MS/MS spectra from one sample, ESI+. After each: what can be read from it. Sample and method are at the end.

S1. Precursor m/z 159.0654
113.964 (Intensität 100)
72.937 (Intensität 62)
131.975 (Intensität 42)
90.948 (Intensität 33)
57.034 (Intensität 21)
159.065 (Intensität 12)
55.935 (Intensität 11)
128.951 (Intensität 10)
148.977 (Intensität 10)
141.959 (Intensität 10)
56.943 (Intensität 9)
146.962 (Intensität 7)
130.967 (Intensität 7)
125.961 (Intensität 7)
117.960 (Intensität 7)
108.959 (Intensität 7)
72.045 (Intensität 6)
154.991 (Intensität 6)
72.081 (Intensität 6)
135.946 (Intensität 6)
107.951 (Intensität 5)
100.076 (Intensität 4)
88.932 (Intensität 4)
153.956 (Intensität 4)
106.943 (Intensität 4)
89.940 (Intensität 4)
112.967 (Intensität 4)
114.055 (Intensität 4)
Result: Ion formula probably C7H11O4+. A better scan would help confirm this. Much of the strong signal is not assigned to this ion. RT 82 s.

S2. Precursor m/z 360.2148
86.097 (Intensität 100) "C5H12N+"
199.181 (Intensität 33) "C11H23N2O+ (C5H7NO5 lost)"
227.176 (Intensität 11) "C12H23N2O2+ (C4H7NO4 lost)"
247.129 (Intensität 7) "C10H19N2O5+ (C6H11NO lost)"
129.103 (Intensität 7) "C6H13N2O+"
102.092 (Intensität 6) "C5H12NO+"
87.100 (Intensität 5)
84.081 (Intensität 5) "C5H10N+"
200.185 (Intensität 4)
72.081 (Intensität 4)
Result: Ion C16H30N3O6+, likely [M+H]+ of C16H29N3O6; structure open. RT 82 s.
Ranked candidates for C16H29N3O6 [M+H]+: Ile-Ile-Asp, CCC(C)C(N)C(=O)NC(C(=O)NC(CC(=O)O)C(=O)O)C(C)CC, p=0.11 | Ile-Leu-Asp, CCC(C)C(N)C(=O)NC(CC(C)C)C(=O)NC(CC(=O)O)C(=O)O, p=0.09 | Leu-Ile-Asp, CCC(C)C(NC(=O)C(N)CC(C)C)C(=O)NC(CC(=O)O)C(=O)O, p=0.08 | Leu-Leu-Asp, CC(C)CC(N)C(=O)NC(CC(C)C)C(=O)NC(CC(=O)O)C(=O)O, p=0.06 | not listed, p=0.66

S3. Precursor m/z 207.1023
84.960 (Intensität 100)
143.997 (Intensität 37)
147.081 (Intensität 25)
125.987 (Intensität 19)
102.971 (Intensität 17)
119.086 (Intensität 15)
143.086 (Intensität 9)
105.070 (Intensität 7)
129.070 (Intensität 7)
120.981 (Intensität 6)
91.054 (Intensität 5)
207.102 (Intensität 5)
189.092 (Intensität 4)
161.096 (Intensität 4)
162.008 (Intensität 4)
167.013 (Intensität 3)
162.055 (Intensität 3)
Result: Ion formula probably C12H15O3+. Much of the strong signal is not assigned to this ion. RT 83 s.

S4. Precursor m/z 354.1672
110.072 (Intensität 100) "C5H8N3+"
70.066 (Intensität 79) "C4H8N+"
161.092 (Intensität 76) "C6H13N2O3+ (C10H11NO3 lost)"
166.087 (Intensität 71) "C9H12NO2+ (C7H12N2O4 lost)"
120.081 (Intensität 70) "C8H10N+"
86.097 (Intensität 68) "C5H12N+"
308.197 (Intensität 63)
84.081 (Intensität 63) "C5H10N+"
189.088 (Intensität 61) "C7H13N2O4+ (C9H11NO2 lost)"
116.071 (Intensität 59) "C5H10NO2+"
74.060 (Intensität 45) "C3H8NO+"
156.077 (Intensität 41) "C6H10N3O2+ (C10H14O4 lost)"
72.081 (Intensität 41) "C4H10N+"
208.097 (Intensität 40) "C11H14NO3+ (C5H10N2O3 lost)"
114.067 (Intensität 39) "C4H8N3O+"
143.082 (Intensität 35) "C6H11N2O2+"
136.076 (Intensität 28) "C8H10NO+"
84.045 (Intensität 23) "C4H6NO+"
129.103 (Intensität 23) "C6H13N2O+"
130.087 (Intensität 22) "C6H12NO2+"
95.061 (Intensität 20) "C5H7N2+"
180.102 (Intensität 18) "C10H14NO2+ (C6H10N2O4 lost)"
60.045 (Intensität 17) "C2H6NO+"
253.118 (Intensität 17) "C12H17N2O4+ (C4H7NO2 lost)"
112.087 (Intensität 17) "C5H10N3+"
104.053 (Intensität 16)
56.050 (Intensität 16) "C3H6N+"
98.060 (Intensität 14) "C5H8NO+"
Result: Tentatively Phe-Thr-Ser, CC(O)C(NC(=O)C(N)Cc1ccccc1)C(=O)NC(CO)C(=O)O or a related isomer (C16H23N3O6, [M+H]+). RT 84 s.

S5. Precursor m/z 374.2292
86.097 (Intensität 100) "C5H12N+"
199.181 (Intensität 33) "C11H23N2O+ (C6H9NO5 lost)"
227.176 (Intensität 13) "C12H23N2O2+ (C5H9NO4 lost)"
148.061 (Intensität 10) "C5H10NO4+"
261.145 (Intensität 9) "C11H21N2O5+ (C6H11NO lost)"
87.100 (Intensität 6)
200.185 (Intensität 5)
72.081 (Intensität 3)
Result: Tentatively Ile-Ile-Glu, CCC(C)C(N)C(=O)NC(C(=O)NC(CCC(=O)O)C(=O)O)C(C)CC or a related isomer (C17H31N3O6, [M+H]+). RT 86 s.
Ranked candidates for C17H31N3O6 [M+H]+: Ile-Ile-Glu, CCC(C)C(N)C(=O)NC(C(=O)NC(CCC(=O)O)C(=O)O)C(C)CC, p=0.17 | Leu-Leu-Glu, CC(C)CC(N)C(=O)NC(CC(C)C)C(=O)NC(CCC(=O)O)C(=O)O, p=0.10 | Ile-Leu-Glu, CCC(C)C(N)C(=O)NC(CC(C)C)C(=O)NC(CCC(=O)O)C(=O)O, p=0.07 | Leu-Ile-Glu, CCC(C)C(NC(=O)C(N)CC(C)C)C(=O)NC(CCC(=O)O)C(=O)O, p=0.05 | not listed, p=0.61

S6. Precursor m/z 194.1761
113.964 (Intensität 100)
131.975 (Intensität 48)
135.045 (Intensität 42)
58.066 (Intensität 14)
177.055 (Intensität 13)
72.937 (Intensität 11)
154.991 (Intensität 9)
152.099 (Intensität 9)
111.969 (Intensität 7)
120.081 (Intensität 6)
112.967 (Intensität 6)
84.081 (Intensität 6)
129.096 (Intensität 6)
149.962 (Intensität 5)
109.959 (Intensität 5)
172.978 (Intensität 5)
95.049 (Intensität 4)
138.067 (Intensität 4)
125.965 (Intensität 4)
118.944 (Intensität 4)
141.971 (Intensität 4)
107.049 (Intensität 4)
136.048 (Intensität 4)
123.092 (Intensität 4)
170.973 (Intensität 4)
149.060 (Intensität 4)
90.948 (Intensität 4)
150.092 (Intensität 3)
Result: Formula: undetermined. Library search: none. RT 93 s.

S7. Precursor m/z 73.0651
55.055 (Intensität 100) "C4H7+ (H2O lost)"
57.058 (Intensität 32)
73.065 (Intensität 23) "C4H9O+ precursor"
56.050 (Intensität 22)
57.034 (Intensität 8) "C3H5O+ (CH4 lost)"
56.058 (Intensität 7)
57.070 (Intensität 4)
53.003 (Intensität 4)
Result: Ion C4H9O+, likely [M+H]+ of C4H8O; structure open. RT 94 s.
Ranked candidates for C4H8O [M+H]+: 2-methylpropanal, CC(C)C=O, p=0.22 | Butanone, CCC(C)=O, p=0.11 | not listed, p=0.67

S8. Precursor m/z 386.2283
386.229 (Intensität 100) "C18H32N3O6+ precursor"
110.072 (Intensität 51) "C5H8N3+"
340.224 (Intensität 25) "C17H30N3O4+ (CH2O2 lost)"
86.097 (Intensität 22) "C5H12N+"
156.077 (Intensität 22) "C6H10N3O2+"
70.066 (Intensität 16) "C4H8N+"
84.081 (Intensität 11) "C5H10N+"
72.081 (Intensität 10) "C4H10N+"
95.061 (Intensität 8) "C5H7N2+"
112.087 (Intensität 8) "C5H10N3+"
116.071 (Intensität 6) "C5H10NO2+"
341.227 (Intensität 5)
84.045 (Intensität 5) "C4H6NO+"
129.103 (Intensität 5) "C6H13N2O+"
120.081 (Intensität 4) "C8H10N+"
83.061 (Intensität 4) "C4H7N2+"
130.087 (Intensität 4) "C6H12NO2+"
175.119 (Intensität 4)
143.119 (Intensität 4) "C7H15N2O+"
114.067 (Intensität 3) "C4H8N3O+"
111.075 (Intensität 3)
197.129 (Intensität 3) "C10H17N2O2+ (C8H15NO4 lost)"
136.076 (Intensität 3) "C8H10NO+"
101.071 (Intensität 3) "C4H9N2O+"
113.071 (Intensität 3) "C5H9N2O+"
229.155 (Intensität 2) "C11H21N2O3+ (C7H11NO3 lost)"
74.060 (Intensität 2) "C3H8NO+"
342.240 (Intensität 2) "C17H32N3O4+ (CO2 lost)"
Result: Ion formula probably C18H32N3O6+. RT 94 s.

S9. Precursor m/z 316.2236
72.081 (Intensität 100) "C4H10N+"
171.149 (Intensität 67) "C9H19N2O+ (C6H11NO3 lost)"
199.145 (Intensität 27) "C10H19N2O2+ (C5H11NO2 lost)"
86.097 (Intensität 21) "C5H12N+"
172.153 (Intensität 7)
217.155 (Intensität 7) "C10H21N2O3+ (C5H9NO lost)"
116.071 (Intensität 6) "C5H10NO2+"
199.181 (Intensität 6) "C11H23N2O+ (C4H7NO3 lost)"
73.084 (Intensität 5)
200.148 (Intensität 3)
70.065 (Intensität 3)
173.129 (Intensität 3)
55.055 (Intensität 3)
Result: [M+H]+ of C15H29N3O4; probably CC(C)C(N)C(=O)NC(C(=O)NC(C(=O)O)C(C)C)C(C)C or a near isomer. RT 95 s.
Ranked candidates for C15H29N3O4 [M+H]+: CC(C)C(N)C(=O)NC(C(=O)NC(C(=O)O)C(C)C)C(C)C, p=0.71 | not listed, p=0.29

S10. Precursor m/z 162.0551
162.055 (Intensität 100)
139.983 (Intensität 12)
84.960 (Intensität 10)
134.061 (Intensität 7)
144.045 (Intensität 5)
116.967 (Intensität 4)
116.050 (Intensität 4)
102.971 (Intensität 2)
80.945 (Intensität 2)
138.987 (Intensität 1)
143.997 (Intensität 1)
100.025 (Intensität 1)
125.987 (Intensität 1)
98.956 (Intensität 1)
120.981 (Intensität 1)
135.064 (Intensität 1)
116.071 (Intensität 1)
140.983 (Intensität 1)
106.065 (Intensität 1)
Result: Ion C9H8NO2+, likely [M+H]+ of C9H7NO2; structure open. RT 96 s.

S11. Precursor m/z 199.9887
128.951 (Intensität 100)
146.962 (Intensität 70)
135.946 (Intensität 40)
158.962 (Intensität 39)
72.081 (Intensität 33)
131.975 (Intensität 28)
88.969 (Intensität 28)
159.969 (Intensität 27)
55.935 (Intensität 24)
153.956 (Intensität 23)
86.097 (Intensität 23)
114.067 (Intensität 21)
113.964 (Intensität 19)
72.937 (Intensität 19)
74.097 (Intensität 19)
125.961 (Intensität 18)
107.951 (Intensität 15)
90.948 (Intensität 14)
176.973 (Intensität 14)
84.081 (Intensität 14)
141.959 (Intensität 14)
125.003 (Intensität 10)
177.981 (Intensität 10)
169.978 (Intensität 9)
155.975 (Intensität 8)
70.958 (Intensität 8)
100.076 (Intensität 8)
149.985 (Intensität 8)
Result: Reads as inorganic or metal-containing ion. RT 96 s.

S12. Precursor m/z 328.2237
116.071 (Intensität 100) "C5H10NO2+"
86.097 (Intensität 83) "C5H12N+"
185.166 (Intensität 55) "C10H21N2O+ (C6H9NO3 lost)"
72.081 (Intensität 31) "C4H10N+"
70.066 (Intensität 26) "C4H8N+"
213.160 (Intensität 20) "C11H21N2O2+ (C5H9NO2 lost)"
282.029 (Intensität 10)
264.018 (Intensität 9)
186.169 (Intensität 7)
187.145 (Intensität 6) "C9H19N2O2+ (C7H11NO2 lost)"
84.081 (Intensität 6) "C5H10N+"
117.074 (Intensität 5)
87.100 (Intensität 5)
215.139 (Intensität 3)
Result: Tentatively Leu-Val-Pro, CC(C)CC(N)C(=O)NC(C(=O)N1CCCC1C(=O)O)C(C)C or a related isomer (C16H29N3O4, [M+H]+). RT 96 s.
Ranked candidates for C16H29N3O4 [M+H]+: Ile-Val-Pro, CCC(C)C(N)C(=O)NC(C(=O)N1CCCC1C(=O)O)C(C)C, p=0.10 | Val-Ile-Pro, CCC(C)C(NC(=O)C(N)C(C)C)C(=O)N1CCCC1C(=O)O, p=0.08 | Leu-Val-Pro, CC(C)CC(N)C(=O)NC(C(=O)N1CCCC1C(=O)O)C(C)C, p=0.06 | Val-Leu-Pro, CC(C)CC(NC(=O)C(N)C(C)C)C(=O)N1CCCC1C(=O)O, p=0.04 | not listed, p=0.72

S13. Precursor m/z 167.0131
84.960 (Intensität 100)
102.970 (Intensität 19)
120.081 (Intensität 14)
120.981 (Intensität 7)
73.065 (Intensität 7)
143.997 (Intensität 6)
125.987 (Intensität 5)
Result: Reads as calcium adduct ion (CaC5H7N2O2+). RT 96 s.

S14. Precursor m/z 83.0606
56.050 (Intensität 100) "C3H6N+ (HCN lost)"
83.061 (Intensität 75) "C4H7N2+ precursor"
59.050 (Intensität 33)
74.097 (Intensität 32)
55.055 (Intensität 8)
71.029 (Intensität 7)
74.060 (Intensität 7)
60.045 (Intensität 6)
53.003 (Intensität 6)
57.070 (Intensität 4)
59.957 (Intensität 4)
57.034 (Intensität 3)
78.900 (Intensität 3)
Result: [M+H]+ of C4H6N2; best candidate, uncertain: Fomepizole, Cc1cn[nH]c1. RT 97 s.
Ranked candidates for C4H6N2 [M+H]+: Fomepizole, Cc1cn[nH]c1, p=0.62 | 4-methylimidazole, Cc1cnc[nH]1, p=0.06 | not listed, p=0.32

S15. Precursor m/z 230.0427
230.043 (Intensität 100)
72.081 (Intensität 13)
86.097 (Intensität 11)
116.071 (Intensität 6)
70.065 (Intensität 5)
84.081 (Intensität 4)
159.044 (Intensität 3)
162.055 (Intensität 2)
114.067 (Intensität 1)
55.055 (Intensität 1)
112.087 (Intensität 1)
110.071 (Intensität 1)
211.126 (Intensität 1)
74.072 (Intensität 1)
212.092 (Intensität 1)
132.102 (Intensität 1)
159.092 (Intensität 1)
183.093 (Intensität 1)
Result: Composition C10H9NNaO4+; not identified further. Another ion of the same compound would help confirm this. RT 99 s.

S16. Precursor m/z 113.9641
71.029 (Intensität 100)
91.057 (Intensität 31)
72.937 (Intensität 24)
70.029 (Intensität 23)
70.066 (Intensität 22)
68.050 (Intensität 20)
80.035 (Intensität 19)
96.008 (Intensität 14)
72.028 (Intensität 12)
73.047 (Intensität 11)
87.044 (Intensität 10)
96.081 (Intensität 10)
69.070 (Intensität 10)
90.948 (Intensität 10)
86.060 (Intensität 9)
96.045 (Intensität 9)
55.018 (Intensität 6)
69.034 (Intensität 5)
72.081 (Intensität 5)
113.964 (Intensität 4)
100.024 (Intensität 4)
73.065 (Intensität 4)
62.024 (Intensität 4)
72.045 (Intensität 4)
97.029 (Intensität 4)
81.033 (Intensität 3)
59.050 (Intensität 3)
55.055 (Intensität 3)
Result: Formula: undetermined. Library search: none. RT 100 s.

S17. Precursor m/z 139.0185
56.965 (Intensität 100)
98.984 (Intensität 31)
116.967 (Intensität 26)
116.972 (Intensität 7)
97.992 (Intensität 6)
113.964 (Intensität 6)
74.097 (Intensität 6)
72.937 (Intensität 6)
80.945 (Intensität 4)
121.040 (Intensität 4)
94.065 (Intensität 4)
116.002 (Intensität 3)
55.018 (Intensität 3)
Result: Reads as calcium adduct ion (CaC4H7N2O+). RT 102 s.

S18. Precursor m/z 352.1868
86.097 (Intensität 100) "C5H12N+"
143.118 (Intensität 53) "C7H15N2O+"
182.082 (Intensität 27) "C9H12NO3+ (C8H14N2O2 lost)"
136.076 (Intensität 22) "C8H10NO+"
171.113 (Intensität 15) "C8H15N2O2+ (C9H11NO3 lost)"
84.081 (Intensität 14) "C5H10N+"
72.081 (Intensität 13) "C4H10N+"
70.065 (Intensität 13) "C4H8N+"
165.055 (Intensität 13) "C9H9O3+ (C8H17N3O2 lost)"
84.045 (Intensität 9) "C4H6NO+"
239.103 (Intensität 8) "C11H15N2O4+ (C6H11NO lost)"
75.056 (Intensität 8) "C2H7N2O+"
130.098 (Intensität 8) "C5H12N3O+"
110.072 (Intensität 7) "C5H8N3+"
87.100 (Intensität 6)
130.087 (Intensität 6) "C6H12NO2+"
69.070 (Intensität 6) "C5H9+"
129.103 (Intensität 5) "C6H13N2O+"
120.081 (Intensität 5) "C8H10N+"
193.098 (Intensität 5) "C10H13N2O2+ (C7H13NO3 lost)"
147.113 (Intensität 4)
116.071 (Intensität 4)
144.122 (Intensität 4)
114.067 (Intensität 3)
352.186 (Intensität 3) "C17H26N3O5+ precursor"
Result: Tentatively Gly-Ile-Tyr, CCC(C)C(NC(=O)CN)C(=O)NC(Cc1ccc(O)cc1)C(=O)O or a related isomer (C17H25N3O5, [M+H]+). RT 103 s.
Ranked candidates for C17H25N3O5 [M+H]+: Gly-Leu-Tyr, CC(C)CC(NC(=O)CN)C(=O)NC(Cc1ccc(O)cc1)C(=O)O, p=0.07 | Gly-Ile-Tyr, CCC(C)C(NC(=O)CN)C(=O)NC(Cc1ccc(O)cc1)C(=O)O, p=0.06 | Ile-Gly-Tyr, CCC(C)C(N)C(=O)NCC(=O)NC(Cc1ccc(O)cc1)C(=O)O, p=0.06 | Leu-Gly-Tyr, CC(C)CC(N)C(=O)NCC(=O)NC(Cc1ccc(O)cc1)C(=O)O, p=0.05 | not listed, p=0.76

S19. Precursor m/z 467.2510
467.251 (Intensität 100) "C22H35N4O7+ precursor"
362.208 (Intensität 20) "C19H28N3O4+ (C3H7NO3 lost)"
86.097 (Intensität 19) "C5H12N+"
84.081 (Intensität 9) "C5H10N+"
318.218 (Intensität 9) "C18H28N3O2+ (C4H7NO5 lost)"
191.119 (Intensität 8) "C11H15N2O+"
110.072 (Intensität 6) "C5H8N3+"
425.240 (Intensität 6) "C20H33N4O6+ (C2H2O lost)"
70.066 (Intensität 5) "C4H8N+"
363.211 (Intensität 5)
423.261 (Intensität 4) "C21H35N4O5+ (CO2 lost)"
72.081 (Intensität 4) "C4H10N+"
136.076 (Intensität 3) "C8H10NO+"
130.087 (Intensität 3) "C6H12NO2+"
110.097 (Intensität 3) "C7H12N+"
296.161 (Intensität 3) "C14H22N3O4+ (C8H13NO3 lost)"
252.171 (Intensität 3) "C13H22N3O2+"
380.218 (Intensität 3) "C19H30N3O5+ (C3H5NO2 lost)"
320.197 (Intensität 2) "C17H26N3O3+ (C5H9NO4 lost)"
128.108 (Intensität 2) "C7H14NO+"
74.060 (Intensität 2) "C3H8NO+"
120.081 (Intensität 2) "C8H10N+"
129.103 (Intensität 2) "C6H13N2O+"
319.222 (Intensität 2)
193.135 (Intensität 2) "C11H17N2O+"
426.243 (Intensität 2)
116.071 (Intensität 2) "C5H10NO2+"
143.118 (Intensität 2) "C7H15N2O+"
Result: Ion formula probably C22H35N4O7+. RT 104 s.

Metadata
Sample origin: Mus musculus
Acquired on: Q-Exactive
Study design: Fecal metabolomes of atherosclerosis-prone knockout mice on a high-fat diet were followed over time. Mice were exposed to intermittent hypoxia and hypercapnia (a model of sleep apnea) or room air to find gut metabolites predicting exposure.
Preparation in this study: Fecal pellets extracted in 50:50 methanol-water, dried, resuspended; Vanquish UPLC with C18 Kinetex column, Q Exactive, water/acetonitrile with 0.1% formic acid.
Material: feces
Study: assorted dataset
MassIVE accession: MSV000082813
